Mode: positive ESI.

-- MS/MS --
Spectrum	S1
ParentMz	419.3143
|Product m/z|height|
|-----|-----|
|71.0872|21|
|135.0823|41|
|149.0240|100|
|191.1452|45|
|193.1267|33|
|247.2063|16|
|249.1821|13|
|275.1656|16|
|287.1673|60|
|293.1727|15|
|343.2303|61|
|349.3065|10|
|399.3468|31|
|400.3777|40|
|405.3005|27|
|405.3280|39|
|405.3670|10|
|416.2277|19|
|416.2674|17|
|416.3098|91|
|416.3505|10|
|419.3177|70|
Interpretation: Ion C26H43O4+, likely [M+H]+ of C26H42O4; structure open. Much of the strong signal is not assigned to this ion. Elutes at 259 s.

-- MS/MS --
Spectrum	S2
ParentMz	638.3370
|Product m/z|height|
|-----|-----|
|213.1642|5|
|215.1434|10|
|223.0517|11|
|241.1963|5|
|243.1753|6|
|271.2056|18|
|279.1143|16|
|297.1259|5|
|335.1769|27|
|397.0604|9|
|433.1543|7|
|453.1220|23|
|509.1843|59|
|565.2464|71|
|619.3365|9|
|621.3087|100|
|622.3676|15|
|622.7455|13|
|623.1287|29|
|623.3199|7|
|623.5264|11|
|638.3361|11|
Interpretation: Tentative composition C33H54NO7P2+. Confidence 0.59. Elutes at 282 s.
Ranked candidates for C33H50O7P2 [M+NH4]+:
CC(C)(C)c1ccc(OP2OCC3(CO2)COP(=O)(Oc2ccc(C(C)(C)C)cc2C(C)(C)C)OC3)c(C(C)(C)C)c1, p=0.39
something else, p=0.61
Peak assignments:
m/z 213.1642 C16H21+
m/z 215.1434 C15H19O+
m/z 241.1963 C18H25+
m/z 243.1753 C17H23O+
m/z 271.2056 C19H27O+
m/z 397.0604 C17H19O7P2+
m/z 433.1543 C19H31O7P2+
m/z 453.1220 C21H27O7P2+ loss of C12H27N
m/z 509.1843 C25H35O7P2+ loss of C8H19N
m/z 565.2464 C29H43O7P2+ loss of C4H11N
m/z 621.3087 C33H51O7P2+ loss of NH3
m/z 638.3361 C33H54NO7P2+ (precursor)

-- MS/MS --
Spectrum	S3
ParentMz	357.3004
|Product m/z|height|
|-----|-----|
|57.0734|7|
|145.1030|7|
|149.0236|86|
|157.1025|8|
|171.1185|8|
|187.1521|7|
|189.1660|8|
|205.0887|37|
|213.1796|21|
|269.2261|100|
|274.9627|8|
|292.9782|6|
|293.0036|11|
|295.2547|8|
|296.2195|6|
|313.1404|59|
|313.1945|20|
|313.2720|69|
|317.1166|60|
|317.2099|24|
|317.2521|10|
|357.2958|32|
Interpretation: Tentative composition C21H41O4+. A better scan would help confirm this. Elutes at 151 s.

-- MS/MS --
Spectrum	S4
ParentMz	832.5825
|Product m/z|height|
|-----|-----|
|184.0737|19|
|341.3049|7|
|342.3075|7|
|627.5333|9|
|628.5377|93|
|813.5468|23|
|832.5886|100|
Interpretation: Ion C48H83NO8P+, likely [M+H]+ of C48H82NO8P; structure open. A better scan would help confirm this. Confidence 0.71. Elutes at 355 s.
Peak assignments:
m/z 184.0737 C5H15NO4P+
m/z 341.3049 C21H41O3+
m/z 627.5333 C41H71O4+
m/z 832.5886 C48H83NO8P+ (precursor)

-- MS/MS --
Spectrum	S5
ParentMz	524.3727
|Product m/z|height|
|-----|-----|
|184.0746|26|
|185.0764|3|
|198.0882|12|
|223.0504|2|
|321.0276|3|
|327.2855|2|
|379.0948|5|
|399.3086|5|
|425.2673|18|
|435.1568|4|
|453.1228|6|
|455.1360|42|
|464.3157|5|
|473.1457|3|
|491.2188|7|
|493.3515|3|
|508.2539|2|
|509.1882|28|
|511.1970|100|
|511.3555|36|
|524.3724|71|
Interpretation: Tentative composition C26H55NO7P+. A better scan would help confirm this. Much of the strong signal is not assigned to this ion. Elutes at 129 s.

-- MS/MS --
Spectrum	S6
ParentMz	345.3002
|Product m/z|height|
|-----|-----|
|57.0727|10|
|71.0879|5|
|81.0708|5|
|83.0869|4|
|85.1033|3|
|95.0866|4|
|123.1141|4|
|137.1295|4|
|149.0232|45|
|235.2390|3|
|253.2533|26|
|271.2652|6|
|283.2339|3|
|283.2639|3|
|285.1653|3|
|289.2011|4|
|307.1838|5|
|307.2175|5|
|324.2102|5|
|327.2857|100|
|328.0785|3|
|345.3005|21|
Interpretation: Ion formula C20H41O4+; adduct and structure open. A better scan would help confirm this. Elutes at 184 s.

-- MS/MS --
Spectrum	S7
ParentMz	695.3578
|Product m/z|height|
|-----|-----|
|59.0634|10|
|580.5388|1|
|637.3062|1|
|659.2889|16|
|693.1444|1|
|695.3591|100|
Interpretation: Tentative composition C35H57N2O8P2+. This ion alone may not settle the call. Elutes at 160 s.

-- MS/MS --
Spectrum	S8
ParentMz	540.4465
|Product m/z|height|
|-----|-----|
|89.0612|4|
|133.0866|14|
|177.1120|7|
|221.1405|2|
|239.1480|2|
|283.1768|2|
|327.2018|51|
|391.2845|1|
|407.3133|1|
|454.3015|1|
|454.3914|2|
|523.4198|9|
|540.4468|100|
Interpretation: Ion C28H62NO8+, likely [M+NH4]+ of C28H58O8; structure open. Confidence 0.87. Elutes at 139 s.
Ranked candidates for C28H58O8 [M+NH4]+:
CCCCCCCCCCCCCCOCCOCCOCCOCCOCCOCCOCCO, p=0.26
CCCCCCCCCCCCC(C)OCCOCCOCCOCCOCCOCCOCCO (in silico), p=0.06
something else, p=0.68
Peak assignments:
m/z 283.1768 C12H27O7+
m/z 327.2018 C14H31O8+
m/z 523.4198 C28H59O8+ loss of NH3
m/z 540.4468 C28H62NO8+ (precursor)

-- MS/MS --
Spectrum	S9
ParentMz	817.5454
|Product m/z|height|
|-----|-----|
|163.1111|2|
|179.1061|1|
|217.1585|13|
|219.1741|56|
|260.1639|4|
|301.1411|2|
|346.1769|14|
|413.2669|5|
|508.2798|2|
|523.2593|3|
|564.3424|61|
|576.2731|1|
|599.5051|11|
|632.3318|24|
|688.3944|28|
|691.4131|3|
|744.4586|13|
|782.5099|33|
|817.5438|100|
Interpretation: Ion C48H73N4O7+, likely [M+NH4]+ of C48H69N3O7; structure open. Confidence 0.74. Elutes at 317 s.
Ranked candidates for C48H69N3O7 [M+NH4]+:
CC(C)(C)c1cc(Cn2c(=O)n(Cc3cc(C(C)(C)C)c(O)c(C(C)(C)C)c3)c(=O)n(C(O)c3cc(C(C)(C)C)c(O)c(C(C)(C)C)c3)c2=O)cc(C(C)(C)C)c1O (in silico), p=0.12
CC(C)(C)c1cc(Cn2c(=O)n(Cc3cc(C(C)(C)C)c(O)c(C(C)(C)C)c3)c(=O)n(Cc3cc(C(C)(C)C)c(O)c(C(C)(C)CO)c3)c2=O)cc(C(C)(C)C)c1O (in silico), p=0.04
something else, p=0.84
Peak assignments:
m/z 217.1585 C15H21O+
m/z 219.1741 C15H23O+
m/z 346.1769 C18H24N3O4+
m/z 523.2593 C28H35N4O6+
m/z 564.3424 C33H46N3O5+
m/z 632.3318 C36H46N3O7+ loss of C12H27N
m/z 688.3944 C40H54N3O7+ loss of C8H19N
m/z 691.4131 C39H55N4O7+ loss of C9H18
m/z 744.4586 C44H62N3O7+ loss of C4H11N
m/z 782.5099 C48H68N3O6+ loss of H2O + NH3
m/z 817.5438 C48H73N4O7+ (precursor)

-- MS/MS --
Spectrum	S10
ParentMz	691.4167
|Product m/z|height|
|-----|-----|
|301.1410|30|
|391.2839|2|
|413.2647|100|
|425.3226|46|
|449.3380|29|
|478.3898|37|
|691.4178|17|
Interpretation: Tentative composition C40H60NaO8+. A better scan would help confirm this. Confidence 0.60. Elutes at 206 s.
Peak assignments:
m/z 301.1410 C16H22NaO4+
m/z 413.2647 C24H38NaO4+
m/z 449.3380 C29H46NaO2+
m/z 691.4178 C40H60NaO8+ (precursor)

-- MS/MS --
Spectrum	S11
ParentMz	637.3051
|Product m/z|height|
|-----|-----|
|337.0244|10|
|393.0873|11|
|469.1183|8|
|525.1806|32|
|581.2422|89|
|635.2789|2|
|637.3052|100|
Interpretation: Tentative composition C33H51O8P2+. This ion alone may not settle the call. Confidence 0.76. Elutes at 159 s.
Peak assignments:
m/z 393.0873 C15H23O8P2+
m/z 469.1183 C21H27O8P2+ loss of C12H24
m/z 525.1806 C25H35O8P2+ loss of C8H16
m/z 581.2422 C29H43O8P2+ loss of C4H8
m/z 637.3052 C33H51O8P2+ (precursor)

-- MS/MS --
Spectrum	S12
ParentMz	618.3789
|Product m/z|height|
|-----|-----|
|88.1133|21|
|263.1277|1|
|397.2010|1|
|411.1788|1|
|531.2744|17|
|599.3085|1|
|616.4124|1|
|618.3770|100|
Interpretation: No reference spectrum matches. Tentative formulas, best first: C38H52NO6+, score 0.15. Fragments with one fitting formula: 88.1133 C5H14N+. Elutes at 129 s.

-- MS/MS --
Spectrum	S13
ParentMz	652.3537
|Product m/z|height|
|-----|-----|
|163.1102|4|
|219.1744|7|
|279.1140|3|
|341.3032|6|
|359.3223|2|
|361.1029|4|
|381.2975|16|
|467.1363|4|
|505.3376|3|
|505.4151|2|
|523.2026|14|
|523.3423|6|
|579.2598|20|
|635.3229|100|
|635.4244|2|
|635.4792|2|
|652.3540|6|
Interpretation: Tentative composition C34H56NO7P2+. Confidence 0.57. Elutes at 221 s.
Peak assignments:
m/z 219.1744 C15H23O+
m/z 341.3032 C21H41O3+
m/z 467.1363 C22H29O7P2+ loss of C12H27N
m/z 523.2026 C26H37O7P2+ loss of C8H19N
m/z 635.3229 C34H53O7P2+ loss of NH3
m/z 652.3540 C34H56NO7P2+ (precursor)

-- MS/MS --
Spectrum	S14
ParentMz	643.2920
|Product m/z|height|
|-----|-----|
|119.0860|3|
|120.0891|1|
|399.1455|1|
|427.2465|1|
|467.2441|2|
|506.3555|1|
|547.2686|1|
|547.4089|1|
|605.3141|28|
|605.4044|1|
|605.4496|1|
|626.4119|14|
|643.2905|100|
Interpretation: Tentative composition C33H50NaO7P2+. A better scan would help confirm this. Elutes at 275 s.

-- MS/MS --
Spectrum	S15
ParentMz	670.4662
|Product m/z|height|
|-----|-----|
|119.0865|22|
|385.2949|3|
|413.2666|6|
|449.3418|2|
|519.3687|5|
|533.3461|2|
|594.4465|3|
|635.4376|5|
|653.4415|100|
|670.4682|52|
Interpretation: Ion C40H64NO7+, likely [M+NH4]+ of C40H60O7; structure open. Confidence 0.77. Elutes at 319 s.
Ranked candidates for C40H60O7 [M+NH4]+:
CCCCCCCCCCCCCCCCCC(=O)OCC(O)C1OC(c2ccc(C)cc2)OC2COC(c3ccc(C)cc3)OC21, p=0.30
CCCCCCCCCCCCCCCCCC(=O)OCC(O)C1OC(c2ccc(C)c(C)c2)OC2COC(c3ccccc3)OC21 (in silico), p=0.03
CCCCCCCCCCCCCCCC(=O)OCC(O)C1OC(c2ccc(CC)cc2)OC2COC(c3ccc(CC)cc3)OC21 (in silico), p=0.03
something else, p=0.64
Peak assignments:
m/z 119.0865 C9H11+
m/z 413.2666 C26H37O4+
m/z 519.3687 C31H51O6+ loss of C9H13NO
m/z 653.4415 C40H61O7+ loss of NH3
m/z 670.4682 C40H64NO7+ (precursor)

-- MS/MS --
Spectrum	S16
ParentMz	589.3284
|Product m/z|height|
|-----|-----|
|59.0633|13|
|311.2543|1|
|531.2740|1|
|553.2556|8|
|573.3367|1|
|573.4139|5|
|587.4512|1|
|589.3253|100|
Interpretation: Tentative composition C35H45N2O6+. This ion alone may not settle the call. Elutes at 134 s.

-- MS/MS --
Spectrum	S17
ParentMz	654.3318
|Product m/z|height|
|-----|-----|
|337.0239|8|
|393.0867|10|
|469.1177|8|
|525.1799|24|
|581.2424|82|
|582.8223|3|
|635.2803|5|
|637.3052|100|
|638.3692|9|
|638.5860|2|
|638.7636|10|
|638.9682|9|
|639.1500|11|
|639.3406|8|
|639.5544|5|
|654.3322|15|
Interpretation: Tentatively CC(C)(C)c1ccc(OP2(=O)OCC3(CO2)COP(=O)(Oc2ccc(C(C)(C)C)cc2C(C)(C)C)OC3)c(C(C)(C)C)c1 (C33H50O8P2, [M+NH4]+). Confidence 0.62. Elutes at 159 s.
Ranked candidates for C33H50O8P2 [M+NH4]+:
CC(C)(C)c1ccc(OP2(=O)OCC3(CO2)COP(=O)(Oc2ccc(C(C)(C)C)cc2C(C)(C)C)OC3)c(C(C)(C)C)c1, p=0.62
something else, p=0.38
Peak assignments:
m/z 337.0239 C11H15O8P2+
m/z 393.0867 C15H23O8P2+
m/z 469.1177 C21H27O8P2+ loss of C12H27N
m/z 525.1799 C25H35O8P2+ loss of C8H19N
m/z 581.2424 C29H43O8P2+ loss of C4H11N
m/z 637.3052 C33H51O8P2+ loss of NH3
m/z 654.3322 C33H54NO8P2+ (precursor)

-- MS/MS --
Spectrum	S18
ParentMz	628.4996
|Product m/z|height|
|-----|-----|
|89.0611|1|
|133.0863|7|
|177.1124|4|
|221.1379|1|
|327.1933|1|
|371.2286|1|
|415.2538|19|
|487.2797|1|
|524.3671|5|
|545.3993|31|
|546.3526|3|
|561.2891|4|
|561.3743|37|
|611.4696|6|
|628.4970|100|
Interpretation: Tentative composition C32H70NO10+. Elutes at 142 s.

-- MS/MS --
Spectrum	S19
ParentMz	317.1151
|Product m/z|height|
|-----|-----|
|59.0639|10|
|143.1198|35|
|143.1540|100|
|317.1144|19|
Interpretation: Ion formula C16H22KO4+; adduct and structure open. A better scan would help confirm this. Much of the strong signal is not assigned to this ion. Elutes at 189 s.

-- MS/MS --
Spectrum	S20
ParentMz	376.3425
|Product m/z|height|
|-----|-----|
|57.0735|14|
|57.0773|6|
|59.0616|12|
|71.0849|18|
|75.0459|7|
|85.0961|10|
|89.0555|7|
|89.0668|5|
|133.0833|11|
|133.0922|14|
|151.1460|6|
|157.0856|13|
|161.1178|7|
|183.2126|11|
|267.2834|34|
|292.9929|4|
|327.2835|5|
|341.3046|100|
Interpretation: Tentative composition C21H46NO4+. A better scan would help confirm this. Confidence 0.65. Elutes at 210 s.
Peak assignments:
m/z 71.0849 C5H11+
m/z 157.0856 C8H13O3+
m/z 161.1178 C8H17O3+
m/z 183.2126 C13H27+ loss of C8H19NO4
m/z 341.3046 C21H41O3+ loss of H2O + NH3

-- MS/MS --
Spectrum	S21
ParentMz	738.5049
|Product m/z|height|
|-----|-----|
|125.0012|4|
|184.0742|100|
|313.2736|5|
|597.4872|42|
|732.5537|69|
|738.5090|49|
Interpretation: Ion formula C41H73NO8P+; adduct and structure open. Elutes at 357 s.

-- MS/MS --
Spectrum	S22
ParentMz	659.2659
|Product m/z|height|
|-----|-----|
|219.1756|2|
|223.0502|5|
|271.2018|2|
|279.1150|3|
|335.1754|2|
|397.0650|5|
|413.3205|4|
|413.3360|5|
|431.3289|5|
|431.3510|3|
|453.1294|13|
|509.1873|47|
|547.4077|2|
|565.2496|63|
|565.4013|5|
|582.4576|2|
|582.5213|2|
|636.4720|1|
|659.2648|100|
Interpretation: Tentative composition C33H50KO7P2+. This ion alone may not settle the call. Elutes at 280 s.

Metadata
Species: Mus musculus
Method: QTOF positive mode
Material: retinal tissue
Genotype: ABCA1/ABCG1 double knockout, RPE specific (Tyrosinase Cre)
Time: 1 year old
Sex: male
Project: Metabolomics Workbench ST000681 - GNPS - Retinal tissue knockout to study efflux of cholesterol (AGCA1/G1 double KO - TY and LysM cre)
